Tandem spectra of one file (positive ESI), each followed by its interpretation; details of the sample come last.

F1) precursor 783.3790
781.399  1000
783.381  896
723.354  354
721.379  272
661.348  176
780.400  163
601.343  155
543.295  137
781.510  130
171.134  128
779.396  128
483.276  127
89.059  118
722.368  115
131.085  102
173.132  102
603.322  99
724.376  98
Mass differences fit C2H4O2 to 723.354. Low-mass fragments fit 173.132 C13H17+, 131.085 C10H11+, 89.059 C4H9O2+. tR 361 s.

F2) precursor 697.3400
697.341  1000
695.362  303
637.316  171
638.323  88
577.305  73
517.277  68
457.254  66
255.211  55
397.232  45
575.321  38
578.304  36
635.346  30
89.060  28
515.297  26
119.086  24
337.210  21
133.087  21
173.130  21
Best ion formula, uncertain: C33H54NaO14+. This scan alone may not settle the call. Estimated probability 0.80. tR 362 s.
Assigned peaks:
  89.060 = C4H9O2+
  119.086 = C9H11+
  255.211 = C19H27+
  397.232 = C23H34NaO4+
  457.254 = C25H38NaO6+
  517.277 = C27H42NaO8+
  637.316 = C31H50NaO12+
  638.323 = C31H51NaO12+•
  697.341 = C33H54NaO14+ precursor

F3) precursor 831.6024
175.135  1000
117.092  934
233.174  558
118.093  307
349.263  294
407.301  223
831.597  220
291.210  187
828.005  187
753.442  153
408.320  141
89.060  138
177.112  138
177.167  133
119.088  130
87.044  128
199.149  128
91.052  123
The ion is C42H87O15+. This scan alone may not settle the call. tR 362 s.

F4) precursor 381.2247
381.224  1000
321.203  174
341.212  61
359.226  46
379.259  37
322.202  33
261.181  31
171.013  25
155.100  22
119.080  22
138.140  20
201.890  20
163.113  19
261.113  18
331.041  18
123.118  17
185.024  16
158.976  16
Best ion formula, uncertain: C19H34NaO6+. tR 363 s.

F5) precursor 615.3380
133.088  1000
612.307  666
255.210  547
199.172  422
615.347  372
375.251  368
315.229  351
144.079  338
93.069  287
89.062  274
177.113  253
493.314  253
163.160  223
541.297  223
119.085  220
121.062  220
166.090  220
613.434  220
Best ion formula, uncertain: C31H51O12+. This scan alone may not settle the call. tR 363 s.

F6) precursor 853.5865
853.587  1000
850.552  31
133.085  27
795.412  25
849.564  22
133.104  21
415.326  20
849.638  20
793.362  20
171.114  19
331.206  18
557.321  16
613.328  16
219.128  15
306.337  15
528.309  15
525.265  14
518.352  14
Best ion formula, uncertain: C42H86NaO15+. Another ion of the same compound would help confirm this. tR 364 s.

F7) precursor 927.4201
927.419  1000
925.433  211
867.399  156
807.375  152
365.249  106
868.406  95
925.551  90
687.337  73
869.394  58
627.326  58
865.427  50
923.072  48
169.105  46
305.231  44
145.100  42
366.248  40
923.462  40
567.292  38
Mass differences fit C2H4O2 to 867.399. Low-mass fragments fit 145.100 C11H13+. tR 365 s.

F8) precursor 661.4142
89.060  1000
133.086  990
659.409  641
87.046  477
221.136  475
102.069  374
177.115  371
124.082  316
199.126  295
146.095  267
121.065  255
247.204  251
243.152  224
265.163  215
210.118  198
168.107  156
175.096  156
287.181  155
Best ion formula, uncertain: C32H62NaO12+. Another ion of the same compound would help confirm this. tR 365 s.

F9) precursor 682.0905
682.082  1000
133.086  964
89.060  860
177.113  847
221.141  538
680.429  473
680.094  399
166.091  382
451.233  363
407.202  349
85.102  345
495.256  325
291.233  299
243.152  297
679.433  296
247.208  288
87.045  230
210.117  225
Low-mass fragments fit 89.060 C4H9O2+, 85.102 C6H13+. Commonly read as 89.060 (polyethylene glycol unit), though other structures fit. tR 367 s.

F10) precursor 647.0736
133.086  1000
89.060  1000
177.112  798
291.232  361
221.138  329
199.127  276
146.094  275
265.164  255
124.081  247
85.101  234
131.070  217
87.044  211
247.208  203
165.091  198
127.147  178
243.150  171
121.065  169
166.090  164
Low-mass fragments fit 89.060 C4H9O2+, 87.044 C4H7O2+, 85.101 C6H13+. Commonly read as 89.060 (polyethylene glycol unit), though other structures fit. tR 367 s.

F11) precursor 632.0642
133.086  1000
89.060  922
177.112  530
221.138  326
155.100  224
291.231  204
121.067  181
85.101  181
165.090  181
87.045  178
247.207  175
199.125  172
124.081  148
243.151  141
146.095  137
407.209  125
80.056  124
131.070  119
Low-mass fragments fit 89.060 C4H9O2+, 85.101 C6H13+. Commonly read as 89.060 (polyethylene glycol unit), though other structures fit. tR 367 s.

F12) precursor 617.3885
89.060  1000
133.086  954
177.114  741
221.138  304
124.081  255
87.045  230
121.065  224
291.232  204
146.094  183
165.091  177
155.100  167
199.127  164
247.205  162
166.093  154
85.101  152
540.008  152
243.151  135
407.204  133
Low-mass fragments fit 121.065 C8H9O+, 89.060 C4H9O2+, 87.045 C4H7O2+, 85.101 C6H13+. Commonly read as 89.060 (polyethylene glycol unit), though other structures fit. tR 367 s.

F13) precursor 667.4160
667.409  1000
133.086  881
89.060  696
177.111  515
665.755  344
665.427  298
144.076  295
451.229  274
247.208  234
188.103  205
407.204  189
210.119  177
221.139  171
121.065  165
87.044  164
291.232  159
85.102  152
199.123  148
Low-mass fragments fit 121.065 C8H9O+, 89.060 C4H9O2+, 87.044 C4H7O2+. Commonly read as 89.060 (polyethylene glycol unit), though other structures fit. tR 367 s.

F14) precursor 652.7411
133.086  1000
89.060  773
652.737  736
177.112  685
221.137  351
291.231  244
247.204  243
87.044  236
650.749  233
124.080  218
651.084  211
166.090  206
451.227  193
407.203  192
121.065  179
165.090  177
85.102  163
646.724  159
Low-mass fragments fit 121.065 C8H9O+, 89.060 C4H9O2+, 87.044 C4H7O2+, 85.102 C6H13+. Commonly read as 89.060 (polyethylene glycol unit), though other structures fit. tR 367 s.

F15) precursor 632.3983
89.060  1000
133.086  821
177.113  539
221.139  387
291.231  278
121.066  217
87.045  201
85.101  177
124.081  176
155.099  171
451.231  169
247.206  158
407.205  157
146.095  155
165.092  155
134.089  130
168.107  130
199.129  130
Low-mass fragments fit 165.092 C10H13O2+, 89.060 C4H9O2+, 85.101 C6H13+. Commonly read as 89.060 (polyethylene glycol unit), though other structures fit. tR 368 s.

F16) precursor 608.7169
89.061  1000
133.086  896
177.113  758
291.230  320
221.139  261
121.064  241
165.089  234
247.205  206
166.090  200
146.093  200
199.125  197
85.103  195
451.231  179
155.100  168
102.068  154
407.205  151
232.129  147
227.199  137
Low-mass fragments fit 89.061 C4H9O2+. Commonly read as 89.061 (polyethylene glycol unit), though other structures fit. tR 368 s.

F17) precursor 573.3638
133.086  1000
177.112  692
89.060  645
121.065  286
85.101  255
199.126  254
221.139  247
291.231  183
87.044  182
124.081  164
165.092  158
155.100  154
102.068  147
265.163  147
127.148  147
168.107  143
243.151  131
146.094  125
C30H53O10+; most likely C30H52O10 as [M+H]+. No structure assigned. Estimated probability 0.85. tR 369 s.
Assigned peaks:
  85.101 = C6H13+
  87.044 = C4H7O2+
  89.060 = C4H9O2+
  121.065 = C8H9O+
  127.148 = C9H19+
  165.092 = C10H13O2+
  177.112 = C8H17O4+
  265.163 = C12H25O6+
  291.231 = C19H31O2+

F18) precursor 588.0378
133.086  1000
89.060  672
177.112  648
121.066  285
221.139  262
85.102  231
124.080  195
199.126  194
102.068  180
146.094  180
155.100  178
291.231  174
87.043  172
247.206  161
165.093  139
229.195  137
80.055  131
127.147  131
Low-mass fragments fit 127.147 C9H19+, 89.060 C4H9O2+, 87.043 C4H7O2+, 85.102 C6H13+. Commonly read as 89.060 (polyethylene glycol unit), though other structures fit. tR 369 s.

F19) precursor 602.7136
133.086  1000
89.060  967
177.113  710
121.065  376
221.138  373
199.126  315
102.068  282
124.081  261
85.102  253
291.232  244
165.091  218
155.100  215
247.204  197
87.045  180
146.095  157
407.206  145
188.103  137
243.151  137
Low-mass fragments fit 121.065 C8H9O+, 89.060 C4H9O2+, 87.045 C4H7O2+. Commonly read as 89.060 (polyethylene glycol unit), though other structures fit. tR 369 s.

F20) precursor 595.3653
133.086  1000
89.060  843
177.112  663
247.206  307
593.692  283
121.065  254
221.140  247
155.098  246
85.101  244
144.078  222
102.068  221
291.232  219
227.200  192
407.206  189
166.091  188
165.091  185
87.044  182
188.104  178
Low-mass fragments fit 121.065 C8H9O+, 89.060 C4H9O2+, 87.044 C4H7O2+, 85.101 C6H13+. Commonly read as 89.060 (polyethylene glycol unit), though other structures fit. tR 369 s.

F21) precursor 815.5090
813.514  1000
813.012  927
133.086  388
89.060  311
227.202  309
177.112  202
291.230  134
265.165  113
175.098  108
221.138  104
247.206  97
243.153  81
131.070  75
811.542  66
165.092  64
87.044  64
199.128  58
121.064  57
Low-mass fragments fit 165.092 C10H13O2+, 131.070 C6H11O3+, 89.060 C4H9O2+, 87.044 C4H7O2+. Commonly read as 89.060 (polyethylene glycol unit), though other structures fit. tR 370 s.

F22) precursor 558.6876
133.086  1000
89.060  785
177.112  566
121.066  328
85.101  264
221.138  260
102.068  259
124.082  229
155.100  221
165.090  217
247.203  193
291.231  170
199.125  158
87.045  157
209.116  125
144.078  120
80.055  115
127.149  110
Low-mass fragments fit 121.066 C8H9O+, 89.060 C4H9O2+, 85.101 C6H13+. Commonly read as 89.060 (polyethylene glycol unit), though other structures fit. tR 370 s.

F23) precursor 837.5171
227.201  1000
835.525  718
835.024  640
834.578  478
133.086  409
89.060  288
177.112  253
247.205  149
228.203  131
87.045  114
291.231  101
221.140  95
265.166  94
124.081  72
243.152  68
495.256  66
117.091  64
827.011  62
Low-mass fragments fit 89.060 C4H9O2+, 87.045 C4H7O2+. Commonly read as 89.060 (polyethylene glycol unit), though other structures fit. tR 370 s.

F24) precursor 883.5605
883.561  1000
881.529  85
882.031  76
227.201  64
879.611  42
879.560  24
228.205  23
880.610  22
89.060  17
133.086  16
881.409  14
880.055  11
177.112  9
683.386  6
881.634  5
Best ion formula, uncertain: C42H84NaO17+. tR 370 s.

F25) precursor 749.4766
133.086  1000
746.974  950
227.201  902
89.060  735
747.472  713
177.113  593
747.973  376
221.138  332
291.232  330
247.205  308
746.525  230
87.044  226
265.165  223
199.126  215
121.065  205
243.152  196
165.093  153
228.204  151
Low-mass fragments fit 121.065 C8H9O+, 89.060 C4H9O2+, 87.044 C4H7O2+. Commonly read as 89.060 (polyethylene glycol unit), though other structures fit. tR 371 s.

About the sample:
Species: Homo sapiens
Mass spectrometer: maXis
Preparation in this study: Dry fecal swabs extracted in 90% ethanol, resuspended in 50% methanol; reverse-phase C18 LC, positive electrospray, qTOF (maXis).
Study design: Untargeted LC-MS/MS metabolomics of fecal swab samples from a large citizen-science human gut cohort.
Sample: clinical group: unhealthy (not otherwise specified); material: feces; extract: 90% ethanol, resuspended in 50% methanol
Title: AmericanGut3K dataset
